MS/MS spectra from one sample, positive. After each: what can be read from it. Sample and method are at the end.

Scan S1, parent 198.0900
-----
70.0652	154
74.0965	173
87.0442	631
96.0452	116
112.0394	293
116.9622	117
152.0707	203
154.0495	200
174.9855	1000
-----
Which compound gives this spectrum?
Fragments with one fitting formula: 74.0965 C4H12N+, 70.0652 C4H8N+. Commonly read as 70.0652 (proline immonium), though other structures fit. Elutes at 0.4 min.

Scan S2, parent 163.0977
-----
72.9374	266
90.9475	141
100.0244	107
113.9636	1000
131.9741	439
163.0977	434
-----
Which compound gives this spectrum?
Tentative composition C8H11N4+. The call may need more than this one scan. Much of the strong signal is not assigned to this ion. Elutes at 7.8 min.

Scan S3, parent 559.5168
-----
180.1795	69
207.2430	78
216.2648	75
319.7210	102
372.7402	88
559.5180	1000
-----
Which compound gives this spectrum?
Ion formula C34H68N2NaO2+; adduct and structure open. This ion alone may not settle the call. Elutes at 9.4 min.

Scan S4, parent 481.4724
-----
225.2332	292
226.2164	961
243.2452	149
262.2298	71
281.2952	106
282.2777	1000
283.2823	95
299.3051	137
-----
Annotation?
Likely formula C30H60N2O2 ([M+H]+, ion C30H61N2O2+). (p = 0.97). Elutes at 9.8 min.
Structure candidates for C30H60N2O2 [M+H]+, most likely first: CCCCCCCCCCCCCCCC(=O)NCCNC(=O)CCCCCCCCCCC (in silico) (18%) | other (82%)
Annotated peaks: 225.2332 C14H29N2+ | 226.2164 C14H28NO+ | 281.2952 C18H37N2+ | 299.3051 C18H39N2O+

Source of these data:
Organism or sample type: Mus musculus
MS platform: Q Exactive
Treatment: BBS (control)
Material: stool
Latitude and longitude as deposited: 42.06 N, 87.67 W
Time: surgery
Sleep: ad libitum
Strain: C57BL/6N
Method: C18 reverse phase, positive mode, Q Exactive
Extract: methanol-water (1:1)
Data set: ONR Primary - Stool
Accession: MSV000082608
